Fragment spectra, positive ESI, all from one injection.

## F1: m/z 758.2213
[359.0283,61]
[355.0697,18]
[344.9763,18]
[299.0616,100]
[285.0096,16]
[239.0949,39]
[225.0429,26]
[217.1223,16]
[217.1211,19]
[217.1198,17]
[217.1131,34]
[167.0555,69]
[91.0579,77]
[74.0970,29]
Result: Likely siloxane background ion. Confidence 0.95. RT = 34.9 min

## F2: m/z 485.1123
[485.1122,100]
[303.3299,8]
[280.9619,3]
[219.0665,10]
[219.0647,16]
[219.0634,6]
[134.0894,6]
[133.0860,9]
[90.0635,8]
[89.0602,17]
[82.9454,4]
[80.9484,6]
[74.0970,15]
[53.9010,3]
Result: Small ions: 89.0602 C4H9O2+, 74.0970 C4H12N+. Commonly read as 89.0602 (polyethylene glycol unit), though other structures fit. RT = 35.0 min

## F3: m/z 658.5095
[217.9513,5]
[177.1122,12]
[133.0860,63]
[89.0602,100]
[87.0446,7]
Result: Fragments: 177.1122 C8H17O4+, 133.0860 C6H13O3+, 89.0602 C4H9O2+, 87.0446 C4H7O2+. Ion C33H72NO11+, likely [M+NH4]+ of C33H68O11; structure open. Likely class: Organooxygen compounds. Confidence 0.77. RT = 35.1 min.
Possible structures for C33H68O11 [M+NH4]+ (probability): C13-Alcohol-10-ethoxylate, CCCCCCCCCCCCCOCCOCCOCCOCCOCCOCCOCCOCCOCCOCCO, p=0.23 | CCCCCCCCCCCC(C)OCCOCCOCCOCCOCCOCCOCCOCCOCCOCCO, p=0.20 | CC(C)CCCCCCCCCCOCCOCCOCCOCCOCCOCCOCCOCCOCCOCCO, p=0.05 | none of these, p=0.52

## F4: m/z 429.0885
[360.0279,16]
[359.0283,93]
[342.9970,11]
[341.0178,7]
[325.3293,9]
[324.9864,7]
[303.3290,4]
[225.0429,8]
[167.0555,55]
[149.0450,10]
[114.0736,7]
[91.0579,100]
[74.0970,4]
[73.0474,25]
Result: Likely siloxane background ion. Confidence 0.95. RT = 35.1 min

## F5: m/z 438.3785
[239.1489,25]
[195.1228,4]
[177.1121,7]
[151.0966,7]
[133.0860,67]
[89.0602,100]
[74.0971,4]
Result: Assigned ions: 239.1489 C10H23O6+, 195.1228 C8H19O5+, 151.0966 C6H15O4+. Ion C23H52NO6+, likely [M+NH4]+ of C23H48O6; structure open. Likely class: Organooxygen compounds. Confidence 0.88. RT = 35.2 min.
Possible structures for C23H48O6 [M+NH4]+ (probability): 2-[2-[2-[2-(2-tridecoxyethoxy)ethoxy]ethoxy]ethoxy]ethanol, CCCCCCCCCCCCCOCCOCCOCCOCCOCCO, p=0.20 | CCCCCCCCCCCC(C)OCCOCCOCCOCCOCCO (in silico), p=0.11 | none of these, p=0.69

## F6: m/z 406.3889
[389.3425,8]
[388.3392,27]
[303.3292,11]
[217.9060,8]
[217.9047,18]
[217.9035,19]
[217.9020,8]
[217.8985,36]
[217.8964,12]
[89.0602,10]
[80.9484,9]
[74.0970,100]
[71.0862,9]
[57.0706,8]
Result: Fragment formulas: 71.0862 C5H11+, 57.0706 C4H9+. Ion formula probably C23H52NO4+. Some main peaks are unassigned, so the spectrum may be mixed. RT = 35.3 min

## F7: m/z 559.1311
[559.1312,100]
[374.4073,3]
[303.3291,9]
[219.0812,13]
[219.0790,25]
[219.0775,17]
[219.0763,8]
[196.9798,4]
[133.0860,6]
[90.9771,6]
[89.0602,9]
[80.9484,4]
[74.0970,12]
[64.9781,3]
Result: Small ions: 133.0860 C6H13O3+, 89.0602 C4H9O2+, 74.0970 C4H12N+. Commonly read as 133.0860 (polyethylene glycol unit), 89.0602 (polyethylene glycol unit), though other structures fit. RT = 35.4 min

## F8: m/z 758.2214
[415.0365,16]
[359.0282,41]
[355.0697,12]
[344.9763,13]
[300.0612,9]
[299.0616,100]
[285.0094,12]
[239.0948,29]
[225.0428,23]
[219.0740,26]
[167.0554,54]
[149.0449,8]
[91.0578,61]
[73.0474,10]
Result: Likely siloxane background ion. Confidence 0.95. RT = 35.4 min

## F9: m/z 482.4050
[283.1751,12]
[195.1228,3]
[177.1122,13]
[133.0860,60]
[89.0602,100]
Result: Ion C25H56NO7+, likely [M+NH4]+ of C25H52O7; structure open. Likely class: Organooxygen compounds. Confidence 0.88. RT = 35.5 min.
Possible structures for C25H52O7 [M+NH4]+ (probability): CCCCCCCCCCCCCOCCOCCOCCOCCOCCOCCO, p=0.27 | CCCCCCCCCCCC(C)OCCOCCOCCOCCOCCOCCO (in silico), p=0.08 | none of these, p=0.65

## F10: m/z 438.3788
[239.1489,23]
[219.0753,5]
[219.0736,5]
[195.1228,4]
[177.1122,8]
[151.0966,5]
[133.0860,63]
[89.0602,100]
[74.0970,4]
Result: Main product ions: 239.1489 C10H23O6+, 151.0966 C6H15O4+. Ion C23H52NO6+, likely [M+NH4]+ of C23H48O6; structure open. Likely class: Organooxygen compounds. Confidence 0.89. RT = 35.7 min.
Possible structures for C23H48O6 [M+NH4]+ (probability): 2-[2-[2-[2-(2-tridecoxyethoxy)ethoxy]ethoxy]ethoxy]ethanol, CCCCCCCCCCCCCOCCOCCOCCOCCOCCO, p=0.13 | CCCCCCCCCCCC(C)OCCOCCOCCOCCOCCO (in silico), p=0.08 | CCCCCCCC(CCCCC)OCCOCCOCCOCCOCCO, p=0.03 | none of these, p=0.76

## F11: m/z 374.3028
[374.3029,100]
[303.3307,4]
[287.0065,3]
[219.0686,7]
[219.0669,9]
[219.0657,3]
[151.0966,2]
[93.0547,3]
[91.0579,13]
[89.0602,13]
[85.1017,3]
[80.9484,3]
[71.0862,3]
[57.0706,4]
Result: Ion formula C22H41NNaO2+; adduct and structure open. Another ion of the same compound would help confirm this. RT = 35.8 min

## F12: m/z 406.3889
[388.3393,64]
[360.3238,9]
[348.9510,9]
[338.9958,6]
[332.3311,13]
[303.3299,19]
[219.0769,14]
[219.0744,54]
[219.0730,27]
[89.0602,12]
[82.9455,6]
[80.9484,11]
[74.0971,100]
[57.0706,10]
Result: Small ions: 89.0602 C4H9O2+, 74.0971 C4H12N+, 57.0706 C4H9+. RT = 35.9 min

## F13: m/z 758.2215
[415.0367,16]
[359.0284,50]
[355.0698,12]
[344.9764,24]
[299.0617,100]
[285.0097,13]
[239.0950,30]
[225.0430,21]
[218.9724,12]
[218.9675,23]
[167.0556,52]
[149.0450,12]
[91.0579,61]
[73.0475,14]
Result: Likely siloxane background ion. Confidence 0.95. RT = 35.9 min

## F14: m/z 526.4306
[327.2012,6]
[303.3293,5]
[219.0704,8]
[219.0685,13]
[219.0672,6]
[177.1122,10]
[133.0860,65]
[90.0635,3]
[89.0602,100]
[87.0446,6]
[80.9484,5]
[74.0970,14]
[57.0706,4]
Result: Fragment formulas: 327.2012 C14H31O8+, 87.0446 C4H7O2+, 57.0706 C4H9+. Ion formula probably C27H60NO8+. Confidence 0.62. RT = 36.4 min.
Possible structures for C27H56O8 [M+NH4]+ (probability): CCCCCCCCCCCCCOCCOCCOCCOCCOCCOCCOCCO, p=0.12 | CC(C)CCCCCCCCCCOCCOCCOCCOCCOCCOCCOCCO, p=0.03 | CCCCCCCCCCCC(C)OCCOCCOCCOCCOCCOCCOCCO (in silico), p=0.03 | none of these, p=0.82

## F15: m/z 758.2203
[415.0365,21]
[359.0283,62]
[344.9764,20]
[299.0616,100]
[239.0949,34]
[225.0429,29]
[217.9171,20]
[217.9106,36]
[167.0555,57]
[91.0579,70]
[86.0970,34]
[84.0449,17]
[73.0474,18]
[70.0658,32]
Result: Small ions: 86.0970 C5H12N+, 84.0449 C4H6NO+, 70.0658 C4H8N+. Commonly read as 86.0970 (leucine or isoleucine immonium), 84.0449 (glutamate or glutamine fragment), 70.0658 (proline immonium), though other structures fit. RT = 36.5 min

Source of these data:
Organism or sample type: Vipera
Instrument: Q Exactive HF
Study design: Top-down proteomics of venoms from twelve Turkish viper species. Each venom was analysed native and after reduction with TCEP to characterise venom proteoforms including disulfide-bonded ones.
Preparation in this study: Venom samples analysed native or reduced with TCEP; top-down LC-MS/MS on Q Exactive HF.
Sample: material: venom; treatment: reduced with TCEP
Data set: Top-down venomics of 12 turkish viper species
Tags: Venom, Top-down proteomics, Top-down venomics
MassIVE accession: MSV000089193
